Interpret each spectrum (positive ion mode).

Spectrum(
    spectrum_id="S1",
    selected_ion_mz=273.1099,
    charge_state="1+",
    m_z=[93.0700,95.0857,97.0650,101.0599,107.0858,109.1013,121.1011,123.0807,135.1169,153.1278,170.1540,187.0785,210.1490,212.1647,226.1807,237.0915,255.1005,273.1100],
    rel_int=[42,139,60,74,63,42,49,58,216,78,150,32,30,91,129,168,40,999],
    annotation=["C7H9+","C7H11+","C6H9O+","C5H9O2+","C8H11+","C8H13+","C9H13+","C8H11O+","C10H15+","C10H17O+","","","","","","","C14H16NaO3+","C14H18NaO4+ precursor"]
)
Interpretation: Likely formula C14H18O4 ([M+Na]+, ion C14H18NaO4+). (p = 0.84). Elutes at 2.6 min.

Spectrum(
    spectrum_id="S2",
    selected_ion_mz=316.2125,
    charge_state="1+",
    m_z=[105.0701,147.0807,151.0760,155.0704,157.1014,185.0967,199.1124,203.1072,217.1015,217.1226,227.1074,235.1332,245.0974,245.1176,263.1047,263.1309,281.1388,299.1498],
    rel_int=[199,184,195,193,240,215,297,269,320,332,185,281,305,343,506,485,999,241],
    annotation=["C8H9+","C10H11O+","C9H11O2+","C8H11O3+","C12H13+","C13H13O+","C14H15O+","C13H15O2+","","C14H17O2+","","C14H19O3+","","","","","",""]
)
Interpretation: Ion formula probably C16H30NO5+. The call may need more than this one scan. (p = 0.59). Elutes at 2.4 min.

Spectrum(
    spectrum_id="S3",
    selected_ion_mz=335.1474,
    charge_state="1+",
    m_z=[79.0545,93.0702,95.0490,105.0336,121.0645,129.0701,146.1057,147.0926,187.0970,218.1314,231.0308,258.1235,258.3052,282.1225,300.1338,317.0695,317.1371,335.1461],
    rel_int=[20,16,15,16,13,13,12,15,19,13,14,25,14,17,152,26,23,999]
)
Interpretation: Neutral losses: H2O to 317.1371. By mass alone: 129.0701 C10H9+, 93.0702 C7H9+, 79.0545 C6H7+. Formula: undetermined. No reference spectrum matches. Elutes at 2.6 min.

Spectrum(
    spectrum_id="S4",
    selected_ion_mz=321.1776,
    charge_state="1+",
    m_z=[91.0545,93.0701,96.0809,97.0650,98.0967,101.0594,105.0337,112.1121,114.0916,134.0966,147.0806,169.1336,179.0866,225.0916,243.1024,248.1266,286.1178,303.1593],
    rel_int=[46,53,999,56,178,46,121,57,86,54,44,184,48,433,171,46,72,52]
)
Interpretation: By mass alone: 134.0966 C9H12N+, 114.0916 C6H12NO+, 112.1121 C7H14N+, 98.0967 C6H12N+, 97.0650 C6H9O+, 96.0809 C6H10N+, 93.0701 C7H9+. Formula: undetermined. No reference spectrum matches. Elutes at 2.6 min.

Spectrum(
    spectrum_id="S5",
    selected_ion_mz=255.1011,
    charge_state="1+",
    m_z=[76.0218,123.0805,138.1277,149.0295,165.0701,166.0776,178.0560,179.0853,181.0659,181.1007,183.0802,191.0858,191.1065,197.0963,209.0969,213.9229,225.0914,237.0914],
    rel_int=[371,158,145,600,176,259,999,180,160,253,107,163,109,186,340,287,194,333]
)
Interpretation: Composition C16H15O3+; not identified further. May be an in-source fragment. Elutes at 2.4 min.

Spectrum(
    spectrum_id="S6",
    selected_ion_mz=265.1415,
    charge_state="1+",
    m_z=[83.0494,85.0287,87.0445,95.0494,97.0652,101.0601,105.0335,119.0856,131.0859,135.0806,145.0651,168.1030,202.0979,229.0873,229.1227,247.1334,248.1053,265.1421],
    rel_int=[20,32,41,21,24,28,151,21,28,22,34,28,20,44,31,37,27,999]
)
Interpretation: By mass alone: 119.0856 C9H11+, 101.0601 C5H9O2+, 97.0652 C6H9O+, 95.0494 C6H7O+, 87.0445 C4H7O2+, 85.0287 C4H5O2+, 83.0494 C5H7O+. Formula: undetermined. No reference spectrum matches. Elutes at 2.4 min.

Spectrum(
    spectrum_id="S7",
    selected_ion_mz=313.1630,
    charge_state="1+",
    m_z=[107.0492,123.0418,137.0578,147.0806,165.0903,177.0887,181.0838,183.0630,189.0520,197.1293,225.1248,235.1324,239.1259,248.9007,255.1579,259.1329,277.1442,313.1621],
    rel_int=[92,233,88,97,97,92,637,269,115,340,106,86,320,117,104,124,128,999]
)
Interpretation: Formula candidates: C14H26NaO6+ (78% of fragment height). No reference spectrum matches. Elutes at 2.6 min.

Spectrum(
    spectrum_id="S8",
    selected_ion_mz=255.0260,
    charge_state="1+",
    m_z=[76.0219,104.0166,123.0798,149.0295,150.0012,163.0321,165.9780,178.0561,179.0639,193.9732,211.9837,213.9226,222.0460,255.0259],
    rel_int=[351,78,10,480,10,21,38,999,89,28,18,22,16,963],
    annotation=["C2H6NS+","C3H6NOS+","","C8H7NS+•","","","","C9H10N2S+•","C9H11N2S+","","","","","C10H11N2O2S2+ precursor"]
)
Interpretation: Ion formula probably C10H11N2O2S2+. (p = 0.76). Elutes at 2.5 min.

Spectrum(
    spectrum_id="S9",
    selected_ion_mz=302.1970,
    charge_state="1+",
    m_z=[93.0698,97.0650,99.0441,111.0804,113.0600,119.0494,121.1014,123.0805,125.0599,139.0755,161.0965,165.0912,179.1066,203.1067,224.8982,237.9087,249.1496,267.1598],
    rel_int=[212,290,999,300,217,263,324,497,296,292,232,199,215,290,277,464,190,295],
    annotation=["C7H9+","C6H9O+","C5H7O2+","C7H11O+","C6H9O2+","C8H7O+","C9H13+","C8H11O+","C7H9O2+","C8H11O2+","C11H13O+","C10H13O2+","","C13H15O2+","","","C15H21O3+","C15H23O4+"]
)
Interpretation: Ion formula probably C15H28NO5+. (p = 0.71). Elutes at 2.6 min.
Structure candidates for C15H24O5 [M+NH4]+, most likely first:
- 10% Dihydroartemisinin, CC1CCC2C(C)C(O)OC3OC4(C)CCC1C32OO4
- 90% other

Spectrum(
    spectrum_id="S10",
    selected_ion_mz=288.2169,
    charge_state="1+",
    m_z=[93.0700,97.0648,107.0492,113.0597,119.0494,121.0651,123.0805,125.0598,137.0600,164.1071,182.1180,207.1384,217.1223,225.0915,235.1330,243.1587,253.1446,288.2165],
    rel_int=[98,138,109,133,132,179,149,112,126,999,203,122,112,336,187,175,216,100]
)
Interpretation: Ion formula probably C15H30NO4+. Some main peaks are unassigned, so the spectrum may be mixed. Elutes at 2.5 min.

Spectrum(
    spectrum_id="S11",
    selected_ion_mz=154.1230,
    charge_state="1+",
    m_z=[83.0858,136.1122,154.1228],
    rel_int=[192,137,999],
    annotation=["C6H11+","C9H14N+","C9H16NO+ precursor"]
)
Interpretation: Likely formula C9H15NO ([M+H]+, ion C9H16NO+). (p = 0.92). Elutes at 2.6 min.

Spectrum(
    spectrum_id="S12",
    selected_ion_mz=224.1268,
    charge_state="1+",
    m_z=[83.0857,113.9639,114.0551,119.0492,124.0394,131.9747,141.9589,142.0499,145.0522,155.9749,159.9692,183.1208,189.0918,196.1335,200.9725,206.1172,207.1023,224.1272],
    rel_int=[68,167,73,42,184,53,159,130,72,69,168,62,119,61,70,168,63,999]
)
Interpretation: Composition C10H19NNaO3+; not identified further. Another ion of the same compound would help confirm this. Elutes at 2.5 min.

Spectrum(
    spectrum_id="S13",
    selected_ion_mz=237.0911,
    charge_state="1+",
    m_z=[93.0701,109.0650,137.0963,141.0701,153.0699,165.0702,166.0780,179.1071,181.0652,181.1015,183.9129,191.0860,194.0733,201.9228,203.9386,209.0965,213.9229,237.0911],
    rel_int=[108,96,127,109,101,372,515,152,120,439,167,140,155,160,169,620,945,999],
    annotation=["","","","C11H9+","C12H9+","C13H9+","C13H10+•","","C13H9O+","C14H13+","","C15H11+","C14H10O+•","","","C15H13O+","","C16H13O2+ precursor"]
)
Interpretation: Composition C16H13O2+; not identified further. May be an in-source fragment. (p = 1.00). Elutes at 2.4 min.

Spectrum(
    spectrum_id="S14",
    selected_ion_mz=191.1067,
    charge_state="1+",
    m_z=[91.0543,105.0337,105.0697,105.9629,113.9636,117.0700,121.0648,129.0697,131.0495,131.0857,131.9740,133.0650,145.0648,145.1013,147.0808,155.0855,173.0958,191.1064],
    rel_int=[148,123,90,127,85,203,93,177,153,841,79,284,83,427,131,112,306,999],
    annotation=["C7H7+","C7H5O+","C8H9+","","","C9H9+","C8H9O+","C10H9+","C9H7O+","C10H11+","","C9H9O+","C10H9O+","C11H13+","C10H11O+","C12H11+","C12H13O+","C12H15O2+ precursor"]
)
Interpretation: Composition C12H15O2+; not identified further. A better scan would help confirm this. (p = 0.98). Elutes at 2.7 min.

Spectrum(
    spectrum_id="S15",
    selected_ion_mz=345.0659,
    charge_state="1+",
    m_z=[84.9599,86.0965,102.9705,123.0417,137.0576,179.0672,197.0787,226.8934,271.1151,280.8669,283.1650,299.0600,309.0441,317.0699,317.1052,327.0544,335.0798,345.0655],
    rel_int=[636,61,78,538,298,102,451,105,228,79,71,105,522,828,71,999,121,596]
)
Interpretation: Neutral losses: H2O to 327.0544, 2 H2O to 309.0441, CH2O2 to 299.0600. By mass alone: 86.0965 C5H12N+. Formula: undetermined. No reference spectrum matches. Elutes at 2.6 min.

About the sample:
Sample origin: Marinobacter
MS platform: Q Exactive
Preparation in this study: C18 reversed-phase UHPLC on a Thermo Q Exactive, positive polarity data-dependent MS/MS.
Title: Bacterial inhibitory zone exp 20190118
Tags: bacteria
